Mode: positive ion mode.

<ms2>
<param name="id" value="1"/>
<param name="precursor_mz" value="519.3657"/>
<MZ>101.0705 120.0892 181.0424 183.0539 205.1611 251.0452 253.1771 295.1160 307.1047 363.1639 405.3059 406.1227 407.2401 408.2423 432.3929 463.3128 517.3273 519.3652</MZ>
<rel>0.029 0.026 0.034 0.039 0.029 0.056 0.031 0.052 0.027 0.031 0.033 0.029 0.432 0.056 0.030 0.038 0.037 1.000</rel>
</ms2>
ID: Ion C29H52NaO6+, likely [M+Na]+ of C29H52O6; structure open. This scan alone may not settle the call. Retention 10.4 min.
Peak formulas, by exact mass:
- m/z 519.3652 C29H52NaO6+ (precursor)
- m/z 407.2401 C21H36NaO6+
- m/z 295.1160 C13H20NaO6+

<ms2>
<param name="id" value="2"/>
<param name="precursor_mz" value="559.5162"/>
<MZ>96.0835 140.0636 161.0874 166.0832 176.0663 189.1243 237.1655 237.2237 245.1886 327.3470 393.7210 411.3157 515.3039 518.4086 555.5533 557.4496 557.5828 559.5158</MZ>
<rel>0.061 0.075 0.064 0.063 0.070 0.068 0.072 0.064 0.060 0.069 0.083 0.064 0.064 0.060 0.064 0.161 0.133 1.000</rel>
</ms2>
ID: Best ion formula, uncertain: C34H68N2NaO2+. This ion alone may not settle the call. Retention 10.5 min.

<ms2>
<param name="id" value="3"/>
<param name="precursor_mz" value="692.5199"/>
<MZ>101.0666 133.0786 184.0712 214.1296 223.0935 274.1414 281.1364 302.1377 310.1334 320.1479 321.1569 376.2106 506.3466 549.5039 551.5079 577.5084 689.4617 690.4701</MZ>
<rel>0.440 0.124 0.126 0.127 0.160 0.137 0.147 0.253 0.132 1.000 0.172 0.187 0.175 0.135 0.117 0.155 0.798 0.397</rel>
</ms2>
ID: Best ion formula, uncertain: C37H75NO8P+. Retention 10.6 min.

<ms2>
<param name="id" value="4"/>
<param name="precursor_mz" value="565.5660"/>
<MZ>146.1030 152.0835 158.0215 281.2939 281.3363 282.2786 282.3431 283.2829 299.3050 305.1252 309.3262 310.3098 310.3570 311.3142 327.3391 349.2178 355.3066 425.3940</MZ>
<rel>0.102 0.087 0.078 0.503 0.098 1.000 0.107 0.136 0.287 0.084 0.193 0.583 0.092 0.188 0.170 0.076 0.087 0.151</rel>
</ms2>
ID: Tentatively N-[2-(hexadecanoylamino)ethyl]octadecanamide, CCCCCCCCCCCCCCCCCC(=O)NCCNC(=O)CCCCCCCCCCCCCCC or a related isomer (C36H72N2O2, [M+H]+). Retention 10.6 min.
Peak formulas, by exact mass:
- m/z 310.3098 C20H40NO+
- m/z 309.3262 C20H41N2+
- m/z 299.3050 C18H39N2O+
- m/z 282.2786 C18H36NO+
- m/z 281.2939 C18H37N2+
Possible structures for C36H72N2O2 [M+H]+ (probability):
- N-[2-(hexadecanoylamino)ethyl]octadecanamide, CCCCCCCCCCCCCCCCCC(=O)NCCNC(=O)CCCCCCCCCCCCCCC 0.68
- none of these 0.32

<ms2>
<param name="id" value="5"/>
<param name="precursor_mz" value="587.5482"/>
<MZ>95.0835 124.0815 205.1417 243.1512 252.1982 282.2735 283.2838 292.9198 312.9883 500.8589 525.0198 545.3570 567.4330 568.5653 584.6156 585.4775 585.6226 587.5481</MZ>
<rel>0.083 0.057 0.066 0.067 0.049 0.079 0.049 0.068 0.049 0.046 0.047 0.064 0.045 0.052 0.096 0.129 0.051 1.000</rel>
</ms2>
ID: Best ion formula, uncertain: C36H72N2NaO2+. This ion alone may not settle the call. Retention 10.7 min.

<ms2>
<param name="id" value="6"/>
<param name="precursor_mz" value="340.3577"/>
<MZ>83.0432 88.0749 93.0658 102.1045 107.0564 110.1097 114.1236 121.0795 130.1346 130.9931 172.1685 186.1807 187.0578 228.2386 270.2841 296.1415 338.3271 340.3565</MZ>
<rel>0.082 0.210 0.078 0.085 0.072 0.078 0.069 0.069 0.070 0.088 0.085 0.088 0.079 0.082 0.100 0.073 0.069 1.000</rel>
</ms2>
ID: Best ion formula, uncertain: C22H46NO+. This scan alone may not settle the call. Retention 10.7 min.

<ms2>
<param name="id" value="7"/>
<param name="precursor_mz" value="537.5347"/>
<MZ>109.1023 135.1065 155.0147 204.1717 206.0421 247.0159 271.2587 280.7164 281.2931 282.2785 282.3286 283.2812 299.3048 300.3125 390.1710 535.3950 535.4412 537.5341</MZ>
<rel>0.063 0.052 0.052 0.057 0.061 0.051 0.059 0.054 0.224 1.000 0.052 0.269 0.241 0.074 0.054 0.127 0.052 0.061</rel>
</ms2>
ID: Best ion formula, uncertain: C34H69N2O2+. Retention 10.7 min.
Peak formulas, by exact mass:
- m/z 537.5341 C34H69N2O2+ (precursor)
- m/z 299.3048 C18H39N2O+
- m/z 282.2785 C18H36NO+
- m/z 281.2931 C18H37N2+
Possible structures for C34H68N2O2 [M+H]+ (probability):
- N-[2-(hexadecanoylamino)ethyl]hexadecanamide, CCCCCCCCCCCCCCCC(=O)NCCNC(=O)CCCCCCCCCCCCCCC 0.21
- 2-hexyl-N-[2-(2-hexyldecanoylamino)ethyl]decanamide, CCCCCCCCC(CCCCCC)C(=O)NCCNC(=O)C(CCCCCC)CCCCCCCC 0.03
- none of these 0.76

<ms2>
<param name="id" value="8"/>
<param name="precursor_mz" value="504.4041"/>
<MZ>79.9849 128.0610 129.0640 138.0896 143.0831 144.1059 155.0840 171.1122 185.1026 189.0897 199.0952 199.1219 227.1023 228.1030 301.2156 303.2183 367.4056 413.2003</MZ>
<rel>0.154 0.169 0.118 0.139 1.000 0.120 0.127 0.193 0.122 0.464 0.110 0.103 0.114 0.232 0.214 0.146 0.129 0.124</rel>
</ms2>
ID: Best ion formula, uncertain: C31H54NO4+. Some main peaks are unassigned, so the spectrum may be mixed. Retention 10.7 min.

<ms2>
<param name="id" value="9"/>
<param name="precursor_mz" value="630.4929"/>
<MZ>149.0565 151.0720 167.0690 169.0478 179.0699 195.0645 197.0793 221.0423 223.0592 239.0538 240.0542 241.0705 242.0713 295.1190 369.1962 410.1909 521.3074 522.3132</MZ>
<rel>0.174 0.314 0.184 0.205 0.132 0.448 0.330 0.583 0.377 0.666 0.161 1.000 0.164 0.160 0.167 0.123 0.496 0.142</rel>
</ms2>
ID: Best ion formula, uncertain: C35H68NO8+. Retention 10.9 min.
Peak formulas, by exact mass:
- m/z 241.0705 C11H13O6+
- m/z 239.0538 C11H11O6+
- m/z 223.0592 C11H11O5+
- m/z 221.0423 C11H9O5+
- m/z 197.0793 C10H13O4+
- m/z 195.0645 C10H11O4+
- m/z 179.0699 C10H11O3+
- m/z 169.0478 C8H9O4+
- m/z 167.0690 C9H11O3+

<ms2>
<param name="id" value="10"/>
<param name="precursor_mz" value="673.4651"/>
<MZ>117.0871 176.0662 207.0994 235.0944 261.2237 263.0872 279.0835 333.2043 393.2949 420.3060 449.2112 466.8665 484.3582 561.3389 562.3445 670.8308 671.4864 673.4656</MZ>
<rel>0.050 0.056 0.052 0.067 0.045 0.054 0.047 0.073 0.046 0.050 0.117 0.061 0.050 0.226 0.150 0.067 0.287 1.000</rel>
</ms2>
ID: Best ion formula, uncertain: C40H65O8+. This scan alone may not settle the call. Retention 10.9 min.

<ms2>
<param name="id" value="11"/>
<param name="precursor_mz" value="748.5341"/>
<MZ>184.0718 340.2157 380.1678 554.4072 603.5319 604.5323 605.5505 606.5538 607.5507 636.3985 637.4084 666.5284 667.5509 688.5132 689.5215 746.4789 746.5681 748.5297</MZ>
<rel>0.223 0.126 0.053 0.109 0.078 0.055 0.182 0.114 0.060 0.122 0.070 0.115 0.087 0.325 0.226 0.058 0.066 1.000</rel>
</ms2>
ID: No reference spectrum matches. Tentative formulas, best first: C41H75NNaO9+ (80% of fragment height). Mass differences fit C2H4O2 to 688.5132. Retention 10.9 min.

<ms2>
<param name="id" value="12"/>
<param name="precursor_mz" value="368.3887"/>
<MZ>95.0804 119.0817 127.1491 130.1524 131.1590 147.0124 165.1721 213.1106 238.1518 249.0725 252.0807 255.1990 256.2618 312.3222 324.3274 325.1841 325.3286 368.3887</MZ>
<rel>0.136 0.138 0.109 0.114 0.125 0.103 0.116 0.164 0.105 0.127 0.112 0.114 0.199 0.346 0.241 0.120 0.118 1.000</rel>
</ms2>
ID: Best ion formula, uncertain: C24H50NO+. Some main peaks are unassigned, so the spectrum may be mixed. Retention 11.1 min.

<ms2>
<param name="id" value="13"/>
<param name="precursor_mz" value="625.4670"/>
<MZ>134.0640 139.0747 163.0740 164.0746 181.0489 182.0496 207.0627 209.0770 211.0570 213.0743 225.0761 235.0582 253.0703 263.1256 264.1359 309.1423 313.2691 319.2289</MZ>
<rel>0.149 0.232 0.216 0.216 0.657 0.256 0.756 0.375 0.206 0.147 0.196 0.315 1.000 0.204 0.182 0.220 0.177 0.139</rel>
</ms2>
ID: Best ion formula, uncertain: C36H65O8+. This ion alone may not settle the call. Retention 11.1 min.
Peak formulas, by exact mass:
- m/z 263.1256 C15H19O4+
- m/z 253.0703 C12H13O6+
- m/z 235.0582 C12H11O5+
- m/z 225.0761 C11H13O5+
- m/z 213.0743 C10H13O5+
- m/z 207.0627 C11H11O4+
- m/z 181.0489 C9H9O4+
- m/z 163.0740 C10H11O2+
- m/z 139.0747 C8H11O2+

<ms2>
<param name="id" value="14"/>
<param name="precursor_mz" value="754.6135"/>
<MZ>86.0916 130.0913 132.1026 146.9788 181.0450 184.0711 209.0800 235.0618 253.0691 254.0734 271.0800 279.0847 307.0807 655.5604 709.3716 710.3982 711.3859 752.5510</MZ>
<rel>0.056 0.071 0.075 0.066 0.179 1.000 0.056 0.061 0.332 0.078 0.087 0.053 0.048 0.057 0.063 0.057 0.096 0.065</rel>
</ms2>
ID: Best ion formula, uncertain: C44H85NO6P+. This scan alone may not settle the call. Retention 11.2 min.
Peak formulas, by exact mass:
- m/z 132.1026 C6H14NO2+

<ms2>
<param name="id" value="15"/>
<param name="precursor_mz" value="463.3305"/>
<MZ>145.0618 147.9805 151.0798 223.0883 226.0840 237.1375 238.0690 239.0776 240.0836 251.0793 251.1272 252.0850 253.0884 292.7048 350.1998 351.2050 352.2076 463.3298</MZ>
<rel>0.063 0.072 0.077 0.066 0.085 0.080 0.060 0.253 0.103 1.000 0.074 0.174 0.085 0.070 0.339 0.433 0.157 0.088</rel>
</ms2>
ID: Tentatively 1,4-bis(octylamino)anthracene-9,10-dione, CCCCCCCCNc1ccc(NCCCCCCCC)c2c1C(=O)c1ccccc1C2=O or a related isomer (C30H42N2O2, [M+H]+). This scan alone may not settle the call. Retention 11.2 min.
Peak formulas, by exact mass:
- m/z 463.3298 C30H43N2O2+ (precursor)
- m/z 351.2050 C22H27N2O2+
- m/z 251.0793 C15H11N2O2+
- m/z 237.1375 C16H17N2+
- m/z 226.0840 C14H12NO2+
Possible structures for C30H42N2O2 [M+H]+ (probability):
- 1,4-bis(octylamino)anthracene-9,10-dione, CCCCCCCCNc1ccc(NCCCCCCCC)c2c1C(=O)c1ccccc1C2=O 0.23
- 1,4-bis(2-ethylhexylamino)anthracene-9,10-dione, CCCCC(CC)CNc1ccc(NCC(CC)CCCC)c2c1C(=O)c1ccccc1C2=O 0.23
- none of these 0.54

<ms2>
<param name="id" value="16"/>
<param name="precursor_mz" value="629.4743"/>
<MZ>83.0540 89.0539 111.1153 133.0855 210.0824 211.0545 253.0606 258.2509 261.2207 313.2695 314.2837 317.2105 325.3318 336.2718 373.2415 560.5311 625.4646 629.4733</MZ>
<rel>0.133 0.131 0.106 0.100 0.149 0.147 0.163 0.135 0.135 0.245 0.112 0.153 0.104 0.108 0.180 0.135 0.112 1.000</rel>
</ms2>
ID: Best ion formula, uncertain: C37H66NaO6+. This ion alone may not settle the call. Retention 11.3 min.

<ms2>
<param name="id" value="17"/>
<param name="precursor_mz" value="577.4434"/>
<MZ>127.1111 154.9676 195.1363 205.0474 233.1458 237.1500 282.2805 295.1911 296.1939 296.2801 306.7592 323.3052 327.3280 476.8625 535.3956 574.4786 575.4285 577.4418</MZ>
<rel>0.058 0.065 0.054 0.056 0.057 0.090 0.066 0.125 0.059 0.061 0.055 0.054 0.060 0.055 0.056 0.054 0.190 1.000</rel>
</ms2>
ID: Best ion formula, uncertain: C35H61O6+. This scan alone may not settle the call. Retention 11.3 min.

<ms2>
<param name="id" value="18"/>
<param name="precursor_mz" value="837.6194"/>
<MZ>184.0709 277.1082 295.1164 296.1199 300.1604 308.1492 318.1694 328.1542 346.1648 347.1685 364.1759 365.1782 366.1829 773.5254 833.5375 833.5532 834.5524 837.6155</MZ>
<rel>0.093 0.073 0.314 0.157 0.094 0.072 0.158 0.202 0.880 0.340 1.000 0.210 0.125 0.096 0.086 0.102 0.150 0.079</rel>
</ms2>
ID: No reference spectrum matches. No confident formula. Retention 11.3 min.

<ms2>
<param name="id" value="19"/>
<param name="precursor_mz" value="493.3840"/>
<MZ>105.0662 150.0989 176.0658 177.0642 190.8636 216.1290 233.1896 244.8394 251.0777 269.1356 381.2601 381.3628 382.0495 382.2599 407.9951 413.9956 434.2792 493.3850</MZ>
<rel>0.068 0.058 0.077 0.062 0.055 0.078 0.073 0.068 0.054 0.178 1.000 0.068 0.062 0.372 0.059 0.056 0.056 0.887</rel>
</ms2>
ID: Ion C28H54NaO5+, likely [M+Na]+ of C28H54O5; structure open. This scan alone may not settle the call. Retention 11.4 min.
Peak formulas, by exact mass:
- m/z 493.3850 C28H54NaO5+ (precursor)
- m/z 381.2601 C20H38NaO5+
- m/z 233.1896 C16H25O+
Possible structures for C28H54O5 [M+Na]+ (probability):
- 2-ethylhexyl 6-[6-(2-ethylhexoxy)-6-oxohexoxy]hexanoate, CCCCC(CC)COC(=O)CCCCCOCCCCCC(=O)OCC(CC)CCCC 0.17
- none of these 0.83

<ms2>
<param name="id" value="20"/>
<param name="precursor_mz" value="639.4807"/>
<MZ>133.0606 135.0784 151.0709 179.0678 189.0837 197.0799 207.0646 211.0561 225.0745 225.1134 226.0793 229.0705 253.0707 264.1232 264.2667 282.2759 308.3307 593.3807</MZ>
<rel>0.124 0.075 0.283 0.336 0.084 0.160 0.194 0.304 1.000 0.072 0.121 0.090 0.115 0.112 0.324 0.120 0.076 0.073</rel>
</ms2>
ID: Best ion formula, uncertain: C37H67O8+. This ion alone may not settle the call. Retention 11.4 min.

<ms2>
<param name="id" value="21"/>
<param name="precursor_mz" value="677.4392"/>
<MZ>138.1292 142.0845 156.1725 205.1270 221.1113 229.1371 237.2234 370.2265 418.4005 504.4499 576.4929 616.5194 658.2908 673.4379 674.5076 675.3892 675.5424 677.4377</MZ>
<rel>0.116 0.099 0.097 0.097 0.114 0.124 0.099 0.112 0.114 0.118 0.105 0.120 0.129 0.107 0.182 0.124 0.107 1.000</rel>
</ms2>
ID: Best ion formula, uncertain: C37H66KO8+. This ion alone may not settle the call. Retention 11.4 min.

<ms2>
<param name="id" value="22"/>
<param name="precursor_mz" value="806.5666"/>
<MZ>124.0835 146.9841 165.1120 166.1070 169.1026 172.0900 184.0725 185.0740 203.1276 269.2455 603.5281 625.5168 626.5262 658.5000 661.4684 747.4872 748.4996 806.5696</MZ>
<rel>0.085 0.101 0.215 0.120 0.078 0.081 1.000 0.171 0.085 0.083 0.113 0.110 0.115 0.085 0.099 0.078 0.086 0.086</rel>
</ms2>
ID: Likely the lipid PC 38:6 (C46H80NO8P, [M+H]+). Retention 11.4 min.
Peak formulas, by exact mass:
- m/z 806.5696 C46H81NO8P+ (precursor)
- m/z 747.4872 C43H72O8P+ (C3H9N lost)
- m/z 269.2455 C17H33O2+
- m/z 203.1276 C10H19O4+
- m/z 166.1070 C6H16NO4+
- m/z 165.1120 C7H17O4+
- m/z 146.9841 C4H4O4P+

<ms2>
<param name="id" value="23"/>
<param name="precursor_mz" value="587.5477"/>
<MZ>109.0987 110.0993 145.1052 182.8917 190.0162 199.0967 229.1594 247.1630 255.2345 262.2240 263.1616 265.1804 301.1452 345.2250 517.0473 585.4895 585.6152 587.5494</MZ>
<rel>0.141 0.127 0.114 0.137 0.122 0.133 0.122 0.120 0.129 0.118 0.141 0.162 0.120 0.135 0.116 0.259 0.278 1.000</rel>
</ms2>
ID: Composition C36H72N2NaO2+; not identified further. This ion alone may not settle the call. Retention 11.6 min.

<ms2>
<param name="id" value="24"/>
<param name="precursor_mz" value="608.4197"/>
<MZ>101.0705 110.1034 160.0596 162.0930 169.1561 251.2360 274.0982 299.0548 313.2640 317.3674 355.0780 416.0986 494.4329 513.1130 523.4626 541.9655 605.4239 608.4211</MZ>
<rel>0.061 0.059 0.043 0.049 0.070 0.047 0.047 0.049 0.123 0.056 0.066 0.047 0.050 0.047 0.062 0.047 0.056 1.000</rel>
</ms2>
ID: Best ion formula, uncertain: C36H60NNaO3P+. This ion alone may not settle the call. Retention 11.8 min.

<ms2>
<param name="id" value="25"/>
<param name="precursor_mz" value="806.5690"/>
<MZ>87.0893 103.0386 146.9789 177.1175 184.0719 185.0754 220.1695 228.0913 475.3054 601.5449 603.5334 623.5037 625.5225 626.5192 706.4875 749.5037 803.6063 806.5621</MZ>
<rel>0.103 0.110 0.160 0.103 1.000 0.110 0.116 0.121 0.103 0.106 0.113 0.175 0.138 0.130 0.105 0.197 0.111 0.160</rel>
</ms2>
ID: Ion C46H81NO8P+, likely [M+H]+ of C46H80NO8P; structure open. Class: Glycerophospholipids. Retention 11.9 min.
Peak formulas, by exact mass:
- m/z 806.5621 C46H81NO8P+ (precursor)
- m/z 749.5037 C43H74O8P+ (C3H7N lost)
- m/z 706.4875 C44H69NO4P+
- m/z 625.5225 C41H69O4+
- m/z 603.5334 C39H71O4+
- m/z 220.1695 C14H22NO+
- m/z 103.0386 C4H7O3+

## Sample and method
Source given for the study: Homo sapiens
Instrument: maXis
Preparation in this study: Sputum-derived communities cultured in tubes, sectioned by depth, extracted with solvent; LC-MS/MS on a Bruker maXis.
Treatment: untreated
Material: sputum culture section
Study: 3D WinCF Tubes
